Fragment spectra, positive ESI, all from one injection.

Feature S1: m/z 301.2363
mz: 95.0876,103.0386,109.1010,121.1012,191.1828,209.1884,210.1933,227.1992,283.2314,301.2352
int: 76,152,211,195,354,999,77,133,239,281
Tentatively the lipid MG 14:1 (C17H32O4, [M+H]+). A better scan would help confirm this. Confidence 0.54. Eluted at 365 s.
Peak formulas, by exact mass: 103.0386: C4H7O3+ | 109.1010: C8H13+ | 121.1012: C9H13+ | 209.1884: C14H25O+ loss of C3H8O3 | 227.1992: C14H27O2+ loss of C3H6O2 | 301.2352: precursor

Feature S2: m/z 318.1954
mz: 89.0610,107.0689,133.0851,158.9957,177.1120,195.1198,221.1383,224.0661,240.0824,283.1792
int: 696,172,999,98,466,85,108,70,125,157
Low-mass fragments fit 107.0689 C4H11O3+, 89.0610 C4H9O2+. Formula: undetermined. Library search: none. Eluted at 182 s.

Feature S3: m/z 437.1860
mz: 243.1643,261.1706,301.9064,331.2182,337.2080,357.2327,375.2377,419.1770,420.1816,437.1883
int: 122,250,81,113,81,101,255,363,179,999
Neutral losses: H2O to 419.1770, SO3 to 357.2327. Formula: undetermined. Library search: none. Eluted at 370 s.

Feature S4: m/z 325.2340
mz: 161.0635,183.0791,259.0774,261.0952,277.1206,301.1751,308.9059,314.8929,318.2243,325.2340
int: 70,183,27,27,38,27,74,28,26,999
The ion is C17H34NaO4+. This ion alone may not settle the call. Eluted at 387 s.

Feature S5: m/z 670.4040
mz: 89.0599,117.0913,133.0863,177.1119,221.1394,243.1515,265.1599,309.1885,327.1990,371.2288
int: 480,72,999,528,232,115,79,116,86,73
Best ion formula, uncertain: C31H60NO14+. A better scan would help confirm this. Confidence 0.73. Eluted at 224 s.
Peak formulas, by exact mass: 89.0599: C4H9O2+ | 117.0913: C6H13O2+ | 133.0863: C6H13O3+ | 177.1119: C8H17O4+ | 221.1394: C10H21O5+ | 265.1599: C19H21O+ | 371.2288: C16H35O9+

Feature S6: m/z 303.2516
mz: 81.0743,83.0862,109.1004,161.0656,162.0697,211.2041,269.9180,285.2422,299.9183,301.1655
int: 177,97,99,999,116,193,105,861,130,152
Best ion formula, uncertain: C17H35O4+. Much of the strong signal is not assigned to this ion. Eluted at 388 s.

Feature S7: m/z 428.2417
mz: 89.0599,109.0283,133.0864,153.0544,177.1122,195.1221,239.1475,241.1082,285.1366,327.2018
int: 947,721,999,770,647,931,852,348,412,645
Low-mass fragments fit 89.0599 C4H9O2+. Formula: undetermined. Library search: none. Eluted at 184 s.

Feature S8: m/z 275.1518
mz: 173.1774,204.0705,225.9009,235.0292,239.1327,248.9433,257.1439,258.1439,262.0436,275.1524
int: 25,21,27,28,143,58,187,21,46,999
Neutral losses: 2 H2O to 239.1327. Low-mass fragments fit 173.1774 C8H21N4+. Formula: undetermined. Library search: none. Eluted at 376 s.

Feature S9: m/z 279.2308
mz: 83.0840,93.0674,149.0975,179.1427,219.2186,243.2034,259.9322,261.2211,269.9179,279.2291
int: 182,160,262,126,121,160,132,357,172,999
Best ion formula, uncertain: C18H31O2+. Eluted at 379 s.

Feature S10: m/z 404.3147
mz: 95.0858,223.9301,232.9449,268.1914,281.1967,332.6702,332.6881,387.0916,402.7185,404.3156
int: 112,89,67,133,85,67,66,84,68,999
Best ion formula, uncertain: C25H42NO3+. A better scan would help confirm this. Eluted at 376 s.

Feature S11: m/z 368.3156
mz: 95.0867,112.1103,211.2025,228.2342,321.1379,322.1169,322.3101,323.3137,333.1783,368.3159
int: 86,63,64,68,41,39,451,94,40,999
Best ion formula, uncertain: C22H42NO3+. Confidence 0.82. Eluted at 394 s.
Peak formulas, by exact mass: 95.0867: C7H11+ | 112.1103: C7H14N+ | 228.2342: C14H30NO+ | 322.3101: C21H40NO+ loss of CH2O2 | 368.3159: precursor

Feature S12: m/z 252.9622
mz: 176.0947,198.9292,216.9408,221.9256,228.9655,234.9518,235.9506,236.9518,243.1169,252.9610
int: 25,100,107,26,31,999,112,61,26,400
Reads as inorganic or metal-containing ion. Confidence 0.80. Eluted at 249 s.

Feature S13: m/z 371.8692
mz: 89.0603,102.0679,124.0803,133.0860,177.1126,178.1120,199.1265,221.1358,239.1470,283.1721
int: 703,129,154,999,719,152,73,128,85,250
Low-mass fragments fit 89.0603 C4H9O2+. Formula: undetermined. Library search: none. Eluted at 213 s.

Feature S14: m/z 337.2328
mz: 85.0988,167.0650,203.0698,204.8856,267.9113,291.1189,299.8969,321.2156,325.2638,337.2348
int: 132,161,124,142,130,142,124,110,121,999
Best ion formula, uncertain: C18H34NaO4+. This ion alone may not settle the call. Much of the strong signal is not assigned to this ion. Eluted at 383 s.

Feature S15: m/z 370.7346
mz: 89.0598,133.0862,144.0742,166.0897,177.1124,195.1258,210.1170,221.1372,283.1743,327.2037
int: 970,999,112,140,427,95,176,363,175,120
Low-mass fragments fit 89.0598 C4H9O2+. Formula: undetermined. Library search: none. Eluted at 190 s.

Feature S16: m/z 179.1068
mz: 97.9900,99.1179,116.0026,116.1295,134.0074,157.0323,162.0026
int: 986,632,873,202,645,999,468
Best ion formula, uncertain: C11H15O2+. Much of the strong signal is not assigned to this ion. Eluted at 376 s.

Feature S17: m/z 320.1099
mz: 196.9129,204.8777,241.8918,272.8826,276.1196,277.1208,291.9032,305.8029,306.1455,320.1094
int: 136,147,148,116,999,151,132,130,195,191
Best ion formula, uncertain: C14H19NNaO6+. A better scan would help confirm this. Much of the strong signal is not assigned to this ion. Eluted at 199 s.

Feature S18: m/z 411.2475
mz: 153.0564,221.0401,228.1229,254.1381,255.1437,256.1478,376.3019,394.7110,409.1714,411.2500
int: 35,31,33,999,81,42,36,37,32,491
C21H35N2O6+; most likely C21H34N2O6 as [M+H]+. No structure assigned. Class: Carboxylic acids and derivatives. Confidence 0.90. Eluted at 182 s.
Peak formulas, by exact mass: 254.1381: C13H20NO4+ | 411.2500: precursor
Candidates for C21H34N2O6 [M+H]+, with the chance of each: O=C(CCCC(=O)NCC1CCC(C(=O)O)CC1)NCC1CCC(C(=O)O)CC1 (in silico) (0.15) | other (0.85)

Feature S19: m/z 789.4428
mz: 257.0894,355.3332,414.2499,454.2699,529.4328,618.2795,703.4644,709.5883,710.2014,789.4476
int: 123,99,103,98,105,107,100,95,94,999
Best ion formula, uncertain: C34H70NaO18+. This ion alone may not settle the call. Eluted at 195 s.

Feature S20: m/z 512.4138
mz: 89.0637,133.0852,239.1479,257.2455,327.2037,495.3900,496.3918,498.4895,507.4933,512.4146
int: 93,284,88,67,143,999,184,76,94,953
[M+NH4]+ of C26H54O8; a weak lead is Dodecylheptaglycol, CCCCCCCCCCCCOCCOCCOCCOCCOCCOCCOCCO or something close to it. Class: Organooxygen compounds. A better scan would help confirm this. Confidence 0.63. Eluted at 398 s.
Peak formulas, by exact mass: 133.0852: C6H13O3+ | 239.1479: C10H23O6+ | 257.2455: C16H33O2+ | 327.2037: C14H31O8+ | 495.3900: C26H55O8+ loss of NH3 | 512.4146: precursor
Candidates for C26H54O8 [M+NH4]+, with the chance of each: Dodecylheptaglycol, CCCCCCCCCCCCOCCOCCOCCOCCOCCOCCOCCO (0.63) | other (0.37)

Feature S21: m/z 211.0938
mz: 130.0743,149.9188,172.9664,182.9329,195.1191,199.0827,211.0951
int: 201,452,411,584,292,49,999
The ion is C9H16NaO4+. This ion alone may not settle the call. Much of the strong signal is not assigned to this ion. Eluted at 188 s.

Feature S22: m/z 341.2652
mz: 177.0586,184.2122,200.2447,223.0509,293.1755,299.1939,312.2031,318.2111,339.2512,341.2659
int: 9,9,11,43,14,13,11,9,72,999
Best ion formula, uncertain: C18H38NaO4+. This ion alone may not settle the call. Eluted at 400 s.

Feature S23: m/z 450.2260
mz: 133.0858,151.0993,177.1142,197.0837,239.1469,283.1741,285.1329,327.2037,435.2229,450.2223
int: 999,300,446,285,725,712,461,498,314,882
Formula candidates: C20H37NO8P+ (score 0.10, explains 91%). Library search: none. Eluted at 185 s.

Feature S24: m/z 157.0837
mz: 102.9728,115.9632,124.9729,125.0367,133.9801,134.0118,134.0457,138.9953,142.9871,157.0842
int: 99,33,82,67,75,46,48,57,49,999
Best ion formula, uncertain: C6H14NaO3+. A better scan would help confirm this. Eluted at 247 s.

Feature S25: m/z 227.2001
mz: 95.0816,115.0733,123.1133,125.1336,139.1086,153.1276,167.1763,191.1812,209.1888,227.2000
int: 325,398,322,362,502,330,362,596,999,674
C14H27O2+; most likely C14H26O2 as [M+H]+. No structure assigned. Much of the strong signal is not assigned to this ion. Eluted at 393 s.

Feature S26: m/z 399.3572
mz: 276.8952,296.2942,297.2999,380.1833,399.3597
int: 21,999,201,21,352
[M+H]+ of C23H46N2O3; probably pendecamaine, CCCCCCCCCCCCCCCC(=O)NCCC[N+](C)(C)CC(=O)[O-] or a near isomer. Class: Carboxylic acids and derivatives. Confidence 0.79. Eluted at 351 s.
Peak formulas, by exact mass: 296.2942: C19H38NO+ | 399.3597: precursor
Candidates for C23H46N2O3 [M+H]+, with the chance of each: pendecamaine, CCCCCCCCCCCCCCCC(=O)NCCC[N+](C)(C)CC(=O)[O-] (0.79) | other (0.21)

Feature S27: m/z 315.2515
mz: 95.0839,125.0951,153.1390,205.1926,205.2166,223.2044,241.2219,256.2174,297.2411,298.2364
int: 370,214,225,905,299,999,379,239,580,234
Tentatively the lipid MG 15:1 (C18H34O4, [M+H]+). Much of the strong signal is not assigned to this ion. Eluted at 382 s.

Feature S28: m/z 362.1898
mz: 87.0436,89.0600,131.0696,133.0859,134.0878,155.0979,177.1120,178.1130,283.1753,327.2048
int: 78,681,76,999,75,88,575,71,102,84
Low-mass fragments fit 89.0600 C4H9O2+, 87.0436 C4H7O2+. Formula: undetermined. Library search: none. Eluted at 188 s.

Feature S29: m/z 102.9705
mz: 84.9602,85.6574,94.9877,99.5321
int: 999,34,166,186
Reads as inorganic or metal-containing ion. A better scan would help confirm this. Confidence 0.78. Eluted at 246 s.

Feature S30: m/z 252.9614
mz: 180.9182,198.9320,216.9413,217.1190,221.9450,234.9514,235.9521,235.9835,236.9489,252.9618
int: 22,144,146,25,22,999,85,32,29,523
Reads as inorganic or metal-containing ion. Confidence 0.80. Eluted at 191 s.

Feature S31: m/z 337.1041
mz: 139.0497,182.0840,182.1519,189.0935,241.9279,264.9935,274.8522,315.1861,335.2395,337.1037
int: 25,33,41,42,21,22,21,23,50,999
The ion is C18H18NaO5+. This ion alone may not settle the call. Eluted at 326 s.

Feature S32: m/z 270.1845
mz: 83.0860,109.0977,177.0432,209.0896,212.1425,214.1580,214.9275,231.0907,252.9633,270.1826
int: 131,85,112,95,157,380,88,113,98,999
The ion is C18H24NO+. A better scan would help confirm this. Eluted at 385 s.

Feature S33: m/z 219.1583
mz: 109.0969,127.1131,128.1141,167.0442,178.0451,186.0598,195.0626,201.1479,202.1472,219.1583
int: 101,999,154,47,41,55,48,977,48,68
Neutral losses: H2O to 201.1479. Formula candidates: C11H23O4+ (score 0.93, explains 40%). Top candidate: [M+H]+ of C11H22O4. Under C11H23O4+: peaks explained: 201.1479 C11H21O3+, 127.1131 C8H15O+. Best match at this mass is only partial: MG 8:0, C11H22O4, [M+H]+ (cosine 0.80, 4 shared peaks). Eluted at 255 s.

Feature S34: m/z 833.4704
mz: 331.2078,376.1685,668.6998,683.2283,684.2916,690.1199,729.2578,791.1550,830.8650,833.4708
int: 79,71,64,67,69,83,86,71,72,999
Best ion formula, uncertain: C36H74NaO19+. This ion alone may not settle the call. Eluted at 198 s.

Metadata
Sample origin: Homo sapiens
Instrument: maXis
Run details: method: C18 reverse phase, ESI positive, maXis; material: facial skin swab; clinical group: healthy; extract: ethanol-water 1:1
Project: Shiseido skin samples
